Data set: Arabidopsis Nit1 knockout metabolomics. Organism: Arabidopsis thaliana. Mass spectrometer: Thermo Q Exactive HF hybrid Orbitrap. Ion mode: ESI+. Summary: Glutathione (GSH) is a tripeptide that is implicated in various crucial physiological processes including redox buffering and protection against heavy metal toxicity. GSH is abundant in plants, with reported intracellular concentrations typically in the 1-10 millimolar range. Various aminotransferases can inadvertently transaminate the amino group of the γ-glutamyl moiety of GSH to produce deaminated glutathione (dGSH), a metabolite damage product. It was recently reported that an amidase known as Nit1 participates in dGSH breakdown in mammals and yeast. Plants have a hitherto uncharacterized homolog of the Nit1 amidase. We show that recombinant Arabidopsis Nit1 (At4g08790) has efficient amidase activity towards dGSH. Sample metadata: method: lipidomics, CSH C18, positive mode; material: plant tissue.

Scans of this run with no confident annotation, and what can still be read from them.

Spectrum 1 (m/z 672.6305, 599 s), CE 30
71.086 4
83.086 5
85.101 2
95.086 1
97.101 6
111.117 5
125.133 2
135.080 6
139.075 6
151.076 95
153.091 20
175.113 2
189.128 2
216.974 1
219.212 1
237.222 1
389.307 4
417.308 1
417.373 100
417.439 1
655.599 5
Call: Tentatively CCCCCCCCCCCCCCCC(=O)Oc1cc2c(c(C)c1C)OC(C)(CCCC(C)CCCC(C)CCCC(C)C)CC2 or a related isomer (C44H78O3, [M+NH4]+). Estimated probability 0.51.
Annotated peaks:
71.086 C5H11+
83.086 C6H11+
97.101 C7H13+
111.117 C8H15+
135.080 C9H11O+
139.075 C8H11O2+
151.076 C9H11O2+
153.091 C9H13O2+
417.373 C28H49O2+
Possible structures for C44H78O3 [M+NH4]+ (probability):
CCCCCCCCCCCCCCCC(=O)Oc1cc2c(c(C)c1C)OC(C)(CCCC(C)CCCC(C)CCCC(C)C)CC2 (0.22)
CCCCCCCCCCCCCCCC(=O)Oc1cc2c(c(C)c1C)OC(C)C(CCCC(C)CCCC(C)CCCC(C)C)C2 (0.07)
CCCCCCCCCCCCCCCCC1(C)CCc2cc(OC(=O)CCCCCCCCCCCCCCC)c(C)c(C)c2O1 (in silico) (0.05)
CCCCCCCCCCCCCCCC(=O)Oc1cc(C)c2c(c1C)CCC(C)(CCCC(C)CCCC(C)CCCC(C)C)O2 (in silico) (0.03)
something else (0.63)

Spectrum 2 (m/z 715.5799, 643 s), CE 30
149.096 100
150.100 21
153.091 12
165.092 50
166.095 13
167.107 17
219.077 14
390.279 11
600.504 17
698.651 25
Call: Likely SE 29:1/18:2, CCCCCC=CCC=CCCCCCCCC(=O)OC1CCC2(C)C(=CCC3C2CCC2(C)C(C(C)CCC(CC)C(C)C)CCC32)C1 or a close isomer (C47H80O2, [M+K]+). Class: Steroids and steroid derivatives. Another ion of the same compound would help confirm this. Estimated probability 0.89.
Annotated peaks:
149.096 C10H13O+
153.091 C9H13O2+
165.092 C10H13O2+
167.107 C10H15O2+
600.504 C41H69K+•

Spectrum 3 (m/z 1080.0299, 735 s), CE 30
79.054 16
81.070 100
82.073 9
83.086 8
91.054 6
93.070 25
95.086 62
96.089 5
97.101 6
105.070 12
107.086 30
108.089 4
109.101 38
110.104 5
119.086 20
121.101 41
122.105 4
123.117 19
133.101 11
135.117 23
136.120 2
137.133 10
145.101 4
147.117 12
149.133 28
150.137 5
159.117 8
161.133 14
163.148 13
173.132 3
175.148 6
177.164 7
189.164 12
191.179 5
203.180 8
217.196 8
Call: Low-mass fragments fit 163.148 C12H19+, 161.133 C12H17+, 149.133 C11H17+, 147.117 C11H15+, 137.133 C10H17+, 135.117 C10H15+, 133.101 C10H13+, 123.117 C9H15+, 119.086 C9H11+, 109.101 C8H13+, 107.086 C8H11+, 105.070 C8H9+, 97.101 C7H13+, 95.086 C7H11+, 93.070 C7H9+, 91.054 C7H7+, 83.086 C6H11+, 81.070 C6H9+, 79.054 C6H7+. No formula scored well. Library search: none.

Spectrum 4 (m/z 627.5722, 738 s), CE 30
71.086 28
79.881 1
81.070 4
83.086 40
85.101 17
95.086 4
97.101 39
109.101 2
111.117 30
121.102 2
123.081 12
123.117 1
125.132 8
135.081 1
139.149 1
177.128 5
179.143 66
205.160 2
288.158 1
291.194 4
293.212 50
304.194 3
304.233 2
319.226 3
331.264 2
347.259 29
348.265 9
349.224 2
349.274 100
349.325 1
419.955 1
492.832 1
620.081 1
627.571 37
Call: Best ion formula, uncertain: C42H75O3+. Estimated probability 0.61.
Annotated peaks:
71.086 C5H11+
81.070 C6H9+
83.086 C6H11+
85.101 C6H13+
95.086 C7H11+
97.101 C7H13+
111.117 C8H15+
123.081 C8H11O+
125.132 C9H17+
177.128 C12H17O+
179.143 C12H19O+
293.212 C18H29O3+
347.259 C22H35O3+
349.274 C22H37O3+
627.571 precursor

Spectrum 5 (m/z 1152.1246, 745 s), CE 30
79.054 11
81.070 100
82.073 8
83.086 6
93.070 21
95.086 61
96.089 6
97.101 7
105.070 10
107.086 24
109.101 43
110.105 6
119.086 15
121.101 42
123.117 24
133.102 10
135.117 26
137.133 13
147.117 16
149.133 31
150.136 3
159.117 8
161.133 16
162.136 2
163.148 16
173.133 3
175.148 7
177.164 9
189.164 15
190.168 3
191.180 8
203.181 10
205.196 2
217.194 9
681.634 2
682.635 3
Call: Low-mass fragments fit 163.148 C12H19+, 161.133 C12H17+, 159.117 C12H15+, 149.133 C11H17+, 147.117 C11H15+, 137.133 C10H17+, 135.117 C10H15+, 133.102 C10H13+, 123.117 C9H15+, 119.086 C9H11+, 109.101 C8H13+, 107.086 C8H11+, 105.070 C8H9+, 97.101 C7H13+, 95.086 C7H11+, 93.070 C7H9+, 83.086 C6H11+, 81.070 C6H9+, 79.054 C6H7+. No formula scored well. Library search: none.

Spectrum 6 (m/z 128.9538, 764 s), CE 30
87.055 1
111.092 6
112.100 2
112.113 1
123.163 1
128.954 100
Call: No formula scored well. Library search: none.
